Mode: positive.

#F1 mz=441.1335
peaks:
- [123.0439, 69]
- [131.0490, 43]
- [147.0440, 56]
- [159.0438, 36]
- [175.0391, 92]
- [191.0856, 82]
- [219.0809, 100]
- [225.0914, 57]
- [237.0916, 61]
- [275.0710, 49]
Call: Likely calcium adduct ion: CaC15H31NO9S+. Observed at 11.1 min.

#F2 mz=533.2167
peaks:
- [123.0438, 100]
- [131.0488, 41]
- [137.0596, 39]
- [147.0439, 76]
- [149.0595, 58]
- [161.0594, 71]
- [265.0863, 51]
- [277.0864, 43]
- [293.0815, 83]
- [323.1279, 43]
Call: Tentative formulas, best first: C31H33O8+ 0.71. Under C31H33O8+: assigned ions: 293.0815 C18H13O4+, 147.0439 C9H7O2+, 123.0438 C7H7O2+. Observed at 11.1 min.

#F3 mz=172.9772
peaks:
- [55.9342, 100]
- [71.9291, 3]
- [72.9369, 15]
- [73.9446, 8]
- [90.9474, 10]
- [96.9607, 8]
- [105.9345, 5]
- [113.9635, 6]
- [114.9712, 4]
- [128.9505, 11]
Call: Likely inorganic or metal-containing ion. Observed at 11.1 min.

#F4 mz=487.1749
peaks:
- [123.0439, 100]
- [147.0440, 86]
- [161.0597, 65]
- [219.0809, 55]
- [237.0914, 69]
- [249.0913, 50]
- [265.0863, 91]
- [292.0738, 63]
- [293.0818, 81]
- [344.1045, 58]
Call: By mass alone: 123.0439 C7H7O2+. Observed at 11.1 min.

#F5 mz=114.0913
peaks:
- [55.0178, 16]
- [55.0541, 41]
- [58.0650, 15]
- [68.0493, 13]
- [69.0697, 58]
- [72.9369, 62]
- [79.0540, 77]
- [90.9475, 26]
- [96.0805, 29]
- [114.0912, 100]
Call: Mass differences fit H2O to 96.0805, H2O + NH3 to 79.0540, CH3NO to 69.0697, C3H9N to 55.0178. Assigned ions: 96.0805 C6H10N+, 79.0540 C6H7+, 69.0697 C5H9+, 58.0650 C3H8N+, 55.0541 C4H7+, 55.0178 C3H3O+. C6H12NO+; most likely C6H11NO as [M+H]+. No structure assigned. Observed at 11.1 min.
Possible structures (probability): Caprolactam, OC1=NCCCCC1 as [M+H]+, p=0.12; Aminocaproic acid, NCCCCCC(=O)O as [M+H-H2O]+, p=0.04; Leucine, CC(C)CC(N)C(=O)O as [M+H-H2O]+, p=0.04; 3-iminohexan-2-one, CCCC(=N)C(C)=O as [M+H]+, p=0.03; none of these, p=0.77

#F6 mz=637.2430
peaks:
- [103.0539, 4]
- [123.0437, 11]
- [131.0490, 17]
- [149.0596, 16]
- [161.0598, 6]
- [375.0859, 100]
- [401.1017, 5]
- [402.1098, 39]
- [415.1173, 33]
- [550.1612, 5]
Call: Tentative formulas, best first: C38H37O9+ 0.66. Top candidate: [M+H]+ of C38H36O9. Under C38H37O9+: main product ions: 415.1173 C25H19O6+, 375.0859 C22H15O6+, 131.0490 C9H7O+. Observed at 11.1 min.

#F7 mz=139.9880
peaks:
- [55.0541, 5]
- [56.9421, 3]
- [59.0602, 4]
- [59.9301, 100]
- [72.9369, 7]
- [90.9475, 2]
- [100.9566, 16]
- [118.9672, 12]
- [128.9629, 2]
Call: Likely inorganic or metal-containing ion. Observed at 11.1 min.

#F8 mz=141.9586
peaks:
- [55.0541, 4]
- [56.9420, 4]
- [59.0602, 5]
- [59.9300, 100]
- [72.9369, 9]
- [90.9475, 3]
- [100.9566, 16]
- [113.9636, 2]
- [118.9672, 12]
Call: Likely inorganic or metal-containing ion. Observed at 11.2 min.

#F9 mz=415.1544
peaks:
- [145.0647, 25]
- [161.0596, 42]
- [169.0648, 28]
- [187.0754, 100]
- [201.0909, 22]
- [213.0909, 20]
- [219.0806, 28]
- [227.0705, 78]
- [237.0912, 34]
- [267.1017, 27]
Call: Peaks explained: 237.0912 C16H13O2+, 227.0705 C14H11O3+, 187.0754 C12H11O2+, 161.0596 C10H9O2+. Ion formula probably C26H23O5+. Observed at 11.2 min.

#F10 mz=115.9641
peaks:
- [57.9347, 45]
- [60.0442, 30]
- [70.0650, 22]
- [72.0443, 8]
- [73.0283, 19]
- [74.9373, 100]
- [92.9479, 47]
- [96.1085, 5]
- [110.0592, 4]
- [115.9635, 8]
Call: Likely nickel adduct ion: NiC2H4NO+. Observed at 11.2 min.

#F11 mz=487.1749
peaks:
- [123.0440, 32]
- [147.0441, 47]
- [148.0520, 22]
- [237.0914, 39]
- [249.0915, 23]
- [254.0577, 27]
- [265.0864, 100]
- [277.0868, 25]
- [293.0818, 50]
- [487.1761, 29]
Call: By mass alone: 123.0440 C7H7O2+. Tentative formulas, best first: C24H32NaO7S+ 0.10. Observed at 11.2 min.

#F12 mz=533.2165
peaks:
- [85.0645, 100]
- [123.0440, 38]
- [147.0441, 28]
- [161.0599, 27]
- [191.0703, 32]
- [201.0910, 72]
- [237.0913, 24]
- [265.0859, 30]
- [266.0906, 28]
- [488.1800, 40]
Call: By mass alone: 123.0440 C7H7O2+, 85.0645 C5H9O+. Observed at 11.2 min.

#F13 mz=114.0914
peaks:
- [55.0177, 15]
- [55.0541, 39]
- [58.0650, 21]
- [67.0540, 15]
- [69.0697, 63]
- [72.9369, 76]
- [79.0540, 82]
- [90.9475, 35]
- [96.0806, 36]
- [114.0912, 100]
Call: Mass differences fit H2O to 96.0806, H2O + NH3 to 79.0540, CH3NO to 69.0697, C3H9N to 55.0177. Peaks explained: 96.0806 C6H10N+, 79.0540 C6H7+, 69.0697 C5H9+, 67.0540 C5H7+, 58.0650 C3H8N+, 55.0541 C4H7+. C6H12NO+; most likely C6H11NO as [M+H]+. No structure assigned. Observed at 11.2 min.
Possible structures (probability): Caprolactam, OC1=NCCCCC1 as [M+H]+, p=0.12; Aminocaproic acid, NCCCCCC(=O)O as [M+H-H2O]+, p=0.04; Leucine, CC(C)CC(N)C(=O)O as [M+H-H2O]+, p=0.04; 3-iminohexan-2-one, CCCC(=N)C(C)=O as [M+H]+, p=0.03; none of these, p=0.77

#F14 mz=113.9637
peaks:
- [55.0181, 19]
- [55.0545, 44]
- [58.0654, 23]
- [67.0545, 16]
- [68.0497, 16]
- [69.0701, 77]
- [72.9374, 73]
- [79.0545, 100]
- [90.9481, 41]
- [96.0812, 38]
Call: No confident match or formula. Observed at 11.2 min.

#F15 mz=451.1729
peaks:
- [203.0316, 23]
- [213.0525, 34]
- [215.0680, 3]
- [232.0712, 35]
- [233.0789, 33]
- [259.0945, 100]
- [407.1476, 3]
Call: Tentative formulas, best first: C24H28NaO7+ 0.76; C21H32KO8+ 0.09. Top candidate: [M+Na]+ of C24H28O7. Under C24H28NaO7+: assigned ions: 259.0945 C13H16NaO4+, 233.0789 C11H14NaO4+, 213.0525 C11H10NaO3+, 203.0316 C9H8NaO4+. Observed at 11.2 min.

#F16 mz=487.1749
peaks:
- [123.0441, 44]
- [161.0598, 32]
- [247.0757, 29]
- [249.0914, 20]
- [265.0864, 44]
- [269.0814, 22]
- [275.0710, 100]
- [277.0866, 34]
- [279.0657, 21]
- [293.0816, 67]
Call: Likely calcium adduct ion: CaC17H37NO10S+. Observed at 11.2 min.

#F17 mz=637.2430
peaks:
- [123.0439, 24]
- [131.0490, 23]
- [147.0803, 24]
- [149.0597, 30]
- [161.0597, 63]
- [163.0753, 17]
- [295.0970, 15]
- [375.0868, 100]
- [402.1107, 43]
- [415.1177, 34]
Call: Tentative formulas, best first: C38H37O9+ 0.64. Top candidate: [M+H]+ of C38H36O9. Under C38H37O9+: fragments: 375.0868 C22H15O6+, 161.0597 C10H9O2+. Observed at 11.2 min.

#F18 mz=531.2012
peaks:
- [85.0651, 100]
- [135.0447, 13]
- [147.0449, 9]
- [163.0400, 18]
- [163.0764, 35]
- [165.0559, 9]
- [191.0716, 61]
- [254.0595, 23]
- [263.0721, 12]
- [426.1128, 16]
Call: By mass alone: 85.0651 C5H9O+. Observed at 11.2 min.

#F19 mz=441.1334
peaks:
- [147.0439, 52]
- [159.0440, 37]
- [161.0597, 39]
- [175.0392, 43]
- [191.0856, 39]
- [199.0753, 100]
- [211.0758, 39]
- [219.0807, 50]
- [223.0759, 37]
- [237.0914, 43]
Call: Likely calcium adduct ion: CaC15H31NO9S+. Observed at 11.2 min.

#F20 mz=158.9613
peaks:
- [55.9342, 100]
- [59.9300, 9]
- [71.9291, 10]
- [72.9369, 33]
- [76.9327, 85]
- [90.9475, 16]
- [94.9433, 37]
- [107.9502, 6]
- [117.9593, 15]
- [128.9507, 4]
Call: Likely inorganic or metal-containing ion. Observed at 11.2 min.

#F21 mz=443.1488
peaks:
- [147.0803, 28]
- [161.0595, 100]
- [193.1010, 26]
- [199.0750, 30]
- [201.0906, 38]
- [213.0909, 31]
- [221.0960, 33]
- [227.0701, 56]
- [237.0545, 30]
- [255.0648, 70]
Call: Main product ions: 255.0648 C15H11O4+, 161.0595 C10H9O2+. [M+H]+ of C27H22O6; a weak lead is Mulberrofuran H, CC12C=C(c3c(O)cc(-c4cc5ccc(O)cc5o4)cc3O)CC(C1)c1ccc(O)cc1O2 or something close to it. Class: 2-arylbenzofuran flavonoids. Observed at 11.2 min.
Possible structures for C27H22O6 [M+H]+ (probability): Mulberrofuran H, CC12C=C(c3c(O)cc(-c4cc5ccc(O)cc5o4)cc3O)CC(C1)c1ccc(O)cc1O2, p=0.42; none of these, p=0.58

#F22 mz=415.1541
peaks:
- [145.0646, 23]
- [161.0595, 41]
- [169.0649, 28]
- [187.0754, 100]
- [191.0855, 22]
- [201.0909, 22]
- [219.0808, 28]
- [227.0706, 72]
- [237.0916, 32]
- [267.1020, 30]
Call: Fragments: 227.0706 C14H11O3+, 187.0754 C12H11O2+. Ion formula probably C26H23O5+. Observed at 11.3 min.

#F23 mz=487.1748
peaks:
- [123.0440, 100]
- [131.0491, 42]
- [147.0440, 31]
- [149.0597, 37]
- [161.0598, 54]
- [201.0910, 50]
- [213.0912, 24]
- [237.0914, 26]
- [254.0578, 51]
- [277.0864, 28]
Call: By mass alone: 123.0440 C7H7O2+. Observed at 11.3 min.

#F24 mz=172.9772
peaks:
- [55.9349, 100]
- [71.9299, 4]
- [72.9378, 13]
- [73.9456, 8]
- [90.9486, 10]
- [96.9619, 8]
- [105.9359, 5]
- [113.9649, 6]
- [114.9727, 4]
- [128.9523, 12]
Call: Likely inorganic or metal-containing ion. Observed at 11.3 min.

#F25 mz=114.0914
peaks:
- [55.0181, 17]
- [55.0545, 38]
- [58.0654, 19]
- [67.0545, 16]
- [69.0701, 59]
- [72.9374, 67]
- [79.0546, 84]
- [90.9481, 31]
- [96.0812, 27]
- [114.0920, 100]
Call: Mass differences fit H2O to 96.0812, H2O + NH3 to 79.0546, CH3NO to 69.0701, C3H9N to 55.0181. Assigned ions: 79.0546 C6H7+, 69.0701 C5H9+. C6H12NO+; most likely C6H11NO as [M+H]+. No structure assigned. Observed at 11.3 min.
Possible structures (probability): Caprolactam, OC1=NCCCCC1 as [M+H]+, p=0.12; Aminocaproic acid, NCCCCCC(=O)O as [M+H-H2O]+, p=0.04; Leucine, CC(C)CC(N)C(=O)O as [M+H-H2O]+, p=0.04; 3-iminohexan-2-one, CCCC(=N)C(C)=O as [M+H]+, p=0.03; none of these, p=0.77

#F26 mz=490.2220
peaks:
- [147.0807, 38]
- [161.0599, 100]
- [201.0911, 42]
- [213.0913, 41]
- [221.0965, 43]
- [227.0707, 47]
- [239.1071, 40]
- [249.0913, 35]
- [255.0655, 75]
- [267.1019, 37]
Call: Assigned ions: 255.0655 C15H11O4+, 161.0599 C10H9O2+. Ion formula probably C29H32NO6+. Observed at 11.3 min.

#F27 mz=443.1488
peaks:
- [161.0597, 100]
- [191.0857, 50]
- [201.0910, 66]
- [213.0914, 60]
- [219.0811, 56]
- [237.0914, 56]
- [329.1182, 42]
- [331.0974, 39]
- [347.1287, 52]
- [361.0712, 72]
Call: [M+H]+ of C27H22O6; a weak lead is Mulberrofuran H, CC12C=C(c3c(O)cc(-c4cc5ccc(O)cc5o4)cc3O)CC(C1)c1ccc(O)cc1O2 or something close to it. This scan alone may not settle the call. Observed at 11.3 min.
Possible structures for C27H22O6 [M+H]+ (probability): Mulberrofuran H, CC12C=C(c3c(O)cc(-c4cc5ccc(O)cc5o4)cc3O)CC(C1)c1ccc(O)cc1O2, p=0.30; none of these, p=0.70

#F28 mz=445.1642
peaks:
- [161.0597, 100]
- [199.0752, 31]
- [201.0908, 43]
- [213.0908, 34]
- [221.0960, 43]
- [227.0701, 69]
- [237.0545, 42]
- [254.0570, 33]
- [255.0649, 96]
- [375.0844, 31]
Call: Main product ions: 255.0649 C15H11O4+, 161.0597 C10H9O2+. C27H25O6+; most likely C27H24O6 as [M+H]+. No structure assigned. Observed at 11.3 min.

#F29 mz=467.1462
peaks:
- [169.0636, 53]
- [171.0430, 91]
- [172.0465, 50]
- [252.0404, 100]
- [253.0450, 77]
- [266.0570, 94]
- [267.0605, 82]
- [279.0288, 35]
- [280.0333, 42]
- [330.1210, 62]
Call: C27H24NaO6+; most likely C27H24O6 as [M+Na]+. No structure assigned. This ion alone may not settle the call. Observed at 11.3 min.

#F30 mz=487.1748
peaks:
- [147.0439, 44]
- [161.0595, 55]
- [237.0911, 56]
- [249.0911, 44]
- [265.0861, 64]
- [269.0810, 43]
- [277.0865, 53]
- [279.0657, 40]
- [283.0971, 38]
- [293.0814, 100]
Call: Tentative formulas, best first: C29H27O7+ 0.77. Under C29H27O7+: fragment formulas: 293.0814 C18H13O4+, 265.0861 C17H13O3+, 237.0911 C16H13O2+. Observed at 11.3 min.

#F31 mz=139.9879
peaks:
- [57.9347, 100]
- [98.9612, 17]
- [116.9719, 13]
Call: Likely inorganic or metal-containing ion. Observed at 11.3 min.

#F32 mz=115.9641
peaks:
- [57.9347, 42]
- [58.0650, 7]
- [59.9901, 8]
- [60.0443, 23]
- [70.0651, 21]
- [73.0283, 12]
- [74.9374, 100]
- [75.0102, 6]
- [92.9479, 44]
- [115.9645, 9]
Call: Likely nickel adduct ion: NiC2H4NO+. Observed at 11.3 min.

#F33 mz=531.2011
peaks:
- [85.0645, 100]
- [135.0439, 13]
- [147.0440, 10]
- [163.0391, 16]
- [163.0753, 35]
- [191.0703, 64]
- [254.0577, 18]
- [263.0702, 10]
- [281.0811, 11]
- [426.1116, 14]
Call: By mass alone: 85.0645 C5H9O+. Observed at 11.3 min.

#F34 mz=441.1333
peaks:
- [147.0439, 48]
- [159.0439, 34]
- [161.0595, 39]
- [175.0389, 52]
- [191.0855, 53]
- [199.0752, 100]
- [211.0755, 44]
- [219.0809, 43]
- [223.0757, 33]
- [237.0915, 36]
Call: Likely calcium adduct ion: CaC15H31NO9S+. Observed at 11.3 min.

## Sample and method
Species: Piper
Mass spectrometer: Orbitrap ID-X
Preparation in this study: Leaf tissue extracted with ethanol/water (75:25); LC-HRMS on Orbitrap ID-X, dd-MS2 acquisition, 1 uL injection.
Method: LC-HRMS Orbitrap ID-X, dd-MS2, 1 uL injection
Material: leaf
Extract: ethanol/water 75:25
Study: Piper Plants LC-HRMS Screening
Keywords: Piper, Plants, DDA Acquisition, Alkaloids
